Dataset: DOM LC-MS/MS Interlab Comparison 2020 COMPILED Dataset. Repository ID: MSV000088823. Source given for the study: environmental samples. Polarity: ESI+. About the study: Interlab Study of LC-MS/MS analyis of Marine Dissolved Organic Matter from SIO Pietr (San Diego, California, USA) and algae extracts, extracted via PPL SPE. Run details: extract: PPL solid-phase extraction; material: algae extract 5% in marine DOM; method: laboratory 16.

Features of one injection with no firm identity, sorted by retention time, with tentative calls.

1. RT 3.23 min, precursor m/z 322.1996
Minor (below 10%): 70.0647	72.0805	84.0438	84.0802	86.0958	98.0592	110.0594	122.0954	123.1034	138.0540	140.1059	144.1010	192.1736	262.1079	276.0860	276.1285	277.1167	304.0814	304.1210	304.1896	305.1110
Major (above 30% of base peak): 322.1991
Tentative composition C18H28NO4+. A better scan would help confirm this. (p = 0.80).
Peak formulas, by exact mass: 322.1991 precursor; 304.1896 C18H26NO3+ (H2O lost); 192.1736 C13H22N+ (C5H6O4 lost); 144.1010 C7H14NO2+ (C11H14O2 lost); 140.1059 C8H14NO+ (C10H14O3 lost); 138.0540 C7H8NO2+ (C11H20O2 lost); 122.0954 C8H12N+; 110.0594 C6H8NO+; 98.0592 C5H8NO+; 86.0958 C5H12N+; 84.0802 C5H10N+; 84.0438 C4H6NO+; 72.0805 C4H10N+; 70.0647 C4H8N+

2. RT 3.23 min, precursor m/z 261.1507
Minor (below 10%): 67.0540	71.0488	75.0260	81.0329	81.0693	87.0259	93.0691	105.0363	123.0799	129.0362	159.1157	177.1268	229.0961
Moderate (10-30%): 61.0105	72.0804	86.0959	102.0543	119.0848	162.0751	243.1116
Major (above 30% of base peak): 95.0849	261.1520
Fragments with one fitting formula: 95.0849 C7H11+, 81.0693 C6H9+, 67.0540 C5H7+. No confident formula. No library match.

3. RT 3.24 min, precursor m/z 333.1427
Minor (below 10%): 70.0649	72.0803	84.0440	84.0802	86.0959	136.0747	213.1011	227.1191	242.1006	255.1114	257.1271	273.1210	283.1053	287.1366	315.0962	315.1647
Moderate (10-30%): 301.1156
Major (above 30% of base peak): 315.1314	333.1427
C17H21N2O5+; most likely C17H20N2O5 as [M+H]+. No structure assigned. (p = 0.86).
Peak formulas, by exact mass: 333.1427 precursor; 315.1314 C17H19N2O4+ (H2O lost); 301.1156 C16H17N2O4+ (CH4O lost); 287.1366 C16H19N2O3+ (CH2O2 lost); 283.1053 C16H15N2O3+ (CH6O2 lost); 273.1210 C15H17N2O3+ (C2H4O2 lost); 257.1271 C15H17N2O2+ (C2H4O3 lost); 255.1114 C15H15N2O2+ (C2H6O3 lost); 242.1006 C11H16NO5+ (C6H5N lost); 213.1011 C13H13N2O+ (C4H8O4 lost); 136.0747 C8H10NO+ (C9H11NO4 lost); 86.0959 C5H12N+; 84.0802 C5H10N+; 84.0440 C4H6NO+; 72.0803 C4H10N+; 70.0649 C4H8N+

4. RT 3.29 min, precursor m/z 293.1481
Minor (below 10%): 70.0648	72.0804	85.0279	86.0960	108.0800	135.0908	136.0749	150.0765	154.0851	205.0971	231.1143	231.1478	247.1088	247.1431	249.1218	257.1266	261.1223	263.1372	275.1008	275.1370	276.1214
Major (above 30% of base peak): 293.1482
Composition C15H21N2O4+; not identified further. Class: Carboxylic acids and derivatives. A better scan would help confirm this. (p = 0.92).
Peak formulas, by exact mass: 293.1482 precursor; 276.1214 C15H18NO4+ (NH3 lost); 275.1370 C15H19N2O3+ (H2O lost); 263.1372 C14H19N2O3+ (CH2O lost); 261.1223 C14H17N2O3+ (CH4O lost); 257.1266 C15H17N2O2+ (2 H2O lost); 249.1218 C13H17N2O3+ (C2H4O lost); 247.1431 C14H19N2O2+ (CH2O2 lost); 231.1478 C14H19N2O+ (CH2O3 lost); 205.0971 C11H13N2O2+ (C4H8O2 lost); 154.0851 C8H12NO2+ (C7H9NO2 lost); 150.0765 C5H12NO4+ (C10H9N lost); 136.0749 C8H10NO+ (C7H11NO3 lost); 135.0908 C8H11N2+ (C7H10O4 lost); 108.0800 C7H10N+ (C8H11NO4 lost); 86.0960 C5H12N+; 85.0279 C4H5O2+; 72.0804 C4H10N+; 70.0648 C4H8N+

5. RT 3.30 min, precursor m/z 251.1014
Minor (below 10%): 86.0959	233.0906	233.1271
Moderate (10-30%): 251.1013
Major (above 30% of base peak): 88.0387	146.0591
C12H15N2O4+; most likely C12H14N2O4 as [M+H]+. No structure assigned. (p = 0.77).
Peak formulas, by exact mass: 251.1013 precursor; 233.0906 C12H13N2O3+ (H2O lost); 146.0591 C9H8NO+ (C3H7NO3 lost); 88.0387 C3H6NO2+ (C9H9NO2 lost)
Ranked candidates for C12H14N2O4 [M+H]+: COC(=O)C(N)CC1(O)C(=O)Nc2ccccc21 (in silico): 0.10; not listed: 0.90

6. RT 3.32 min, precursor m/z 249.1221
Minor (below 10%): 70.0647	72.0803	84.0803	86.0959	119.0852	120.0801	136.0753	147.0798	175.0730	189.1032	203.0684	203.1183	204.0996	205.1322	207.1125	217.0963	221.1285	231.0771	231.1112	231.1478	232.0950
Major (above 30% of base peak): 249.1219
Composition C13H17N2O3+; not identified further. (p = 1.00).
Peak formulas, by exact mass: 249.1219 precursor; 232.0950 C13H14NO3+ (NH3 lost); 231.1112 C13H15N2O2+ (H2O lost); 221.1285 C12H17N2O2+ (CO lost); 217.0963 C12H13N2O2+ (CH4O lost); 207.1125 C11H15N2O2+ (C2H2O lost); 205.1322 C12H17N2O+ (CO2 lost); 203.1183 C12H15N2O+ (CH2O2 lost); 203.0684 C12H11O3+ (CH6N2 lost); 147.0798 C10H11O+ (C3H6N2O2 lost); 136.0753 C8H10NO+ (C5H7NO2 lost); 120.0801 C8H10N+ (C5H7NO3 lost); 119.0852 C9H11+ (C4H6N2O3 lost); 86.0959 C5H12N+ (C8H5NO3 lost); 84.0803 C5H10N+ (C8H7NO3 lost); 72.0803 C4H10N+ (C9H7NO3 lost); 70.0647 C4H8N+ (C9H9NO3 lost)

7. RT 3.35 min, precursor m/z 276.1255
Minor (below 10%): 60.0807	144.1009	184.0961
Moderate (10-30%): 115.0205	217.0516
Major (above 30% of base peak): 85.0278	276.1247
Tentative composition C12H22NO4S+. (p = 0.88).
Peak formulas, by exact mass: 276.1247 precursor; 217.0516 C9H13O4S+ (C3H9N lost); 184.0961 C9H14NO3+ (C3H8OS lost); 144.1009 C7H14NO2+ (C5H8O2S lost); 115.0205 C5H7OS+ (C7H15NO3 lost); 85.0278 C4H5O2+ (C8H17NO2S lost); 60.0807 C3H10N+

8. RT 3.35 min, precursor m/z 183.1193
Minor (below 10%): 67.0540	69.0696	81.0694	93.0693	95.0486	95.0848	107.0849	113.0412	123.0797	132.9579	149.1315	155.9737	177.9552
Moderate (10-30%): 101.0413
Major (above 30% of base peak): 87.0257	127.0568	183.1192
Tentative composition C11H19S+. A better scan would help confirm this. (p = 0.66).
Peak formulas, by exact mass: 183.1192 precursor; 149.1315 C11H17+ (H2S lost); 127.0568 C7H11S+ (C4H8 lost); 113.0412 C6H9S+ (C5H10 lost); 107.0849 C8H11+ (C3H8S lost); 101.0413 C5H9S+ (C6H10 lost); 95.0848 C7H11+ (C4H8S lost); 93.0693 C7H9+ (C4H10S lost); 87.0257 C4H7S+ (C7H12 lost); 81.0694 C6H9+ (C5H10S lost); 69.0696 C5H9+ (C6H10S lost); 67.0540 C5H7+ (C6H12S lost)

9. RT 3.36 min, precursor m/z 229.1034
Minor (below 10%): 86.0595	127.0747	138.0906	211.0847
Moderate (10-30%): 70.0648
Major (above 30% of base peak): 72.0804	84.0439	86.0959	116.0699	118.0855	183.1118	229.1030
No confident formula. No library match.

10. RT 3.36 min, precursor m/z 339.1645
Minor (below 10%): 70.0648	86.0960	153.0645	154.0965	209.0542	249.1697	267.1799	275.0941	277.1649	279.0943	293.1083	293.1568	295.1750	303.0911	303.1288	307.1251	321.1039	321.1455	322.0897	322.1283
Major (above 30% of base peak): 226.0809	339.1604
Fragments with one fitting formula: 154.0965 C7H12N3O+, 86.0960 C5H12N+. No confident formula. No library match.

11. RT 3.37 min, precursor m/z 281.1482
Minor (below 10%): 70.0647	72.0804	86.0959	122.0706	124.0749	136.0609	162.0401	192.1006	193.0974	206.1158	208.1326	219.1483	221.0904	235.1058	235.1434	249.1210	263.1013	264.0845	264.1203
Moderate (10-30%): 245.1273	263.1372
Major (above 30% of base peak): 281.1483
Tentative composition C14H21N2O4+. (p = 0.57).
Peak formulas, by exact mass: 281.1483 precursor; 263.1372 C14H19N2O3+ (H2O lost); 249.1210 C13H17N2O3+ (CH4O lost); 245.1273 C14H17N2O2+ (2 H2O lost); 235.1434 C13H19N2O2+ (CH2O2 lost); 235.1058 C12H15N2O3+ (C2H6O lost); 221.0904 C11H13N2O3+ (C3H8O lost); 219.1483 C13H19N2O+ (CH2O3 lost); 208.1326 C12H18NO2+ (C2H3NO2 lost); 206.1158 C12H16NO2+ (C2H5NO2 lost); 193.0974 C10H13N2O2+ (C4H8O2 lost); 192.1006 C11H14NO2+ (C3H7NO2 lost); 136.0609 C4H10NO4+ (C10H11N lost); 124.0749 C7H10NO+ (C7H11NO3 lost); 86.0959 C5H12N+ (C9H9NO4 lost); 72.0804 C4H10N+; 70.0647 C4H8N+

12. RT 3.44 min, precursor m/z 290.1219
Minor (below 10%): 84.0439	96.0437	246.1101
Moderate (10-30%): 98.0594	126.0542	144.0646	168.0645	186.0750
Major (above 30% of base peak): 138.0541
Neutral losses: C6H10O4 to 144.0646. Tentative formulas, best first: C12H20NO7+ 0.76. Assuming C12H20NO7+: main product ions: 186.0750 C8H12NO4+, 168.0645 C8H10NO3+. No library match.

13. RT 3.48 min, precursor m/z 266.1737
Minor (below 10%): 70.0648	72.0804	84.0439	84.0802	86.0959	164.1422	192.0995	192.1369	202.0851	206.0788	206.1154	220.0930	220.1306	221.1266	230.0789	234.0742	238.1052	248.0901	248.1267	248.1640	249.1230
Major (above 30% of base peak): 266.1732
C15H24NO3+; most likely C15H23NO3 as [M+H]+. No structure assigned.

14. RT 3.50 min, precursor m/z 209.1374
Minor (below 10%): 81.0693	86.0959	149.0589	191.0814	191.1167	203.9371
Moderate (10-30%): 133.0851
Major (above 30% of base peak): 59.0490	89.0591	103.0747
[M+H]+ of C9H20O5, probably COCCOCCOCCOCCO. Class: Organooxygen compounds. (p = 0.81).
Peak formulas, by exact mass: 133.0851 C6H13O3+ (C3H8O2 lost); 103.0747 C5H11O2+ (piece *CCOCCOC); 89.0591 C4H9O2+ (C5H12O3 lost); 81.0693 C6H9+ (C3H12O5 lost); 59.0490 C3H7O+ (C6H14O4 lost)
Ranked candidates for C9H20O5 [M+H]+: COCCOCCOCCOCCO: 0.81; not listed: 0.19

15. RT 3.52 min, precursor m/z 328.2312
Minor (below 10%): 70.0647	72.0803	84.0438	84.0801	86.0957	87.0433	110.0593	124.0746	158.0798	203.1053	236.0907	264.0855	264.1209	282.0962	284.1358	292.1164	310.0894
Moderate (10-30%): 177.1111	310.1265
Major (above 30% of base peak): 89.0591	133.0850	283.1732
Tentative composition C14H34NO7+. (p = 0.58).
Peak formulas, by exact mass: 283.1732 C12H27O7+ (C2H7N lost); 177.1111 C8H17O4+ (C6H17NO3 lost); 158.0798 C7H12NO3+ (C7H22O4 lost); 133.0850 C6H13O3+ (C8H21NO4 lost); 89.0591 C4H9O2+; 87.0433 C4H7O2+
Ranked candidates for C14H30O7 [M+NH4]+: CCOCCOCCOCCOCCOCCOCCO: 0.15; CCC(O)COCCOCCOCCOCCOCCO: 0.04; not listed: 0.81

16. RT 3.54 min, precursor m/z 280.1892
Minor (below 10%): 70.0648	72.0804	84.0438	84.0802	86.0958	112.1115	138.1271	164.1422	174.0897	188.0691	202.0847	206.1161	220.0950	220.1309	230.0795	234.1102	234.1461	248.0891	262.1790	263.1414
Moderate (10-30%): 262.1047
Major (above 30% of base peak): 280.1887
Likely calcium adduct ion: CaC10H30N3O3+. (p = 0.55)

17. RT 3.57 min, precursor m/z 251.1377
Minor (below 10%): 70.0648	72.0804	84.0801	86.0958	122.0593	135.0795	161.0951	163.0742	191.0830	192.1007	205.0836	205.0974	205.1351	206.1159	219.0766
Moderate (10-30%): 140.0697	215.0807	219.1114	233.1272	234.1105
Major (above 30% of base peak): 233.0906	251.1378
C13H19N2O3+; most likely C13H18N2O3 as [M+H]+. No structure assigned. (p = 0.86).
Peak formulas, by exact mass: 251.1378 precursor; 234.1105 C13H16NO3+ (NH3 lost); 233.1272 C13H17N2O2+ (H2O lost); 219.1114 C12H15N2O2+ (CH4O lost); 206.1159 C12H16NO2+ (CH3NO lost); 205.0974 C11H13N2O2+ (C2H6O lost); 192.1007 C11H14NO2+ (C2H5NO lost); 163.0742 C10H11O2+ (C3H8N2O lost); 161.0951 C11H13O+ (C2H6N2O2 lost); 140.0697 C7H10NO2+ (C6H9NO lost); 135.0795 C9H11O+ (C4H8N2O2 lost); 122.0593 C7H8NO+ (C6H11NO2 lost); 86.0958 C5H12N+ (C8H7NO3 lost); 84.0801 C5H10N+ (C8H9NO3 lost); 72.0804 C4H10N+ (C9H9NO3 lost); 70.0648 C4H8N+ (C9H11NO3 lost)

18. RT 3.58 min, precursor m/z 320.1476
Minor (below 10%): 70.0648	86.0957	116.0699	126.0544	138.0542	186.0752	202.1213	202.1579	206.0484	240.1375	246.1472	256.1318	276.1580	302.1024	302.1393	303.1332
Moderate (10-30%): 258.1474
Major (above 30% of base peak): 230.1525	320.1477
C17H22NO5+; most likely C17H21NO5 as [M+H]+. No structure assigned. (p = 0.84).
Peak formulas, by exact mass: 320.1477 precursor; 302.1393 C17H20NO4+ (H2O lost); 276.1580 C16H22NO3+ (CO2 lost); 258.1474 C16H20NO2+ (CH2O3 lost); 256.1318 C16H18NO2+ (CH2O2 + H2O lost); 246.1472 C15H20NO2+ (C2H2O3 lost); 240.1375 C16H18NO+ (CH4O4 lost); 230.1525 C15H20NO+ (C2H2O4 lost); 202.1579 C14H20N+ (C3H2O5 lost); 202.1213 C13H16NO+ (C4H6O4 lost); 186.0752 C8H12NO4+ (C9H10O lost); 138.0542 C7H8NO2+ (C10H14O3 lost); 126.0544 C6H8NO2+ (C11H14O3 lost); 116.0699 C5H10NO2+; 86.0957 C5H12N+; 70.0648 C4H8N+

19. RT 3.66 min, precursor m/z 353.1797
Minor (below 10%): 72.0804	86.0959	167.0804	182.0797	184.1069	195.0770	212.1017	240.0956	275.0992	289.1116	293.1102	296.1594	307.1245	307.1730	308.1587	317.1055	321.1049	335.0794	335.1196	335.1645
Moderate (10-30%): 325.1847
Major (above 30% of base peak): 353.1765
Neutral losses: CO to 325.1847, CH3NO to 308.1587, CH2O2 to 307.1730. Fragments with one fitting formula: 86.0959 C5H12N+, 72.0804 C4H10N+. No confident formula. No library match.

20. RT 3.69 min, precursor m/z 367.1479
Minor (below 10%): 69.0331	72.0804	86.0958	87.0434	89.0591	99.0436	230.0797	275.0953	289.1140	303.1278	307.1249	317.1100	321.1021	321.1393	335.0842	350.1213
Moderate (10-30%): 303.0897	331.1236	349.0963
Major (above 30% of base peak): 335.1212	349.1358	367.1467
C17H23N2O7+; most likely C17H22N2O7 as [M+H]+. No structure assigned. A better scan would help confirm this. (p = 0.78).
Peak formulas, by exact mass: 367.1467 precursor; 350.1213 C17H20NO7+ (NH3 lost); 335.1212 C16H19N2O6+ (CH4O lost); 289.1140 C12H19NO7+•; 230.0797 C13H12NO3+ (C4H11NO4 lost); 99.0436 C5H7O2+; 89.0591 C4H9O2+; 87.0434 C4H7O2+; 86.0958 C5H12N+; 72.0804 C4H10N+; 69.0331 C4H5O+

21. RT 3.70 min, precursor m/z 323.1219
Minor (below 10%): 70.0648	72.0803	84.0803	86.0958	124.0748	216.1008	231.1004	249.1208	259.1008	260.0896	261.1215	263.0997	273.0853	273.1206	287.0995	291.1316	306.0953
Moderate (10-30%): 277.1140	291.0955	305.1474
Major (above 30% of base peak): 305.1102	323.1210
Composition C15H19N2O6+; not identified further.

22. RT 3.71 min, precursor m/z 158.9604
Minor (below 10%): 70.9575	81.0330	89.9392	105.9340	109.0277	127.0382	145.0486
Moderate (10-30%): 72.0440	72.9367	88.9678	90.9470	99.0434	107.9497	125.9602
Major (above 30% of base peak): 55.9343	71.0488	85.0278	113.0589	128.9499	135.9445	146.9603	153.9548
Likely inorganic or metal-containing ion. (p = 0.80)
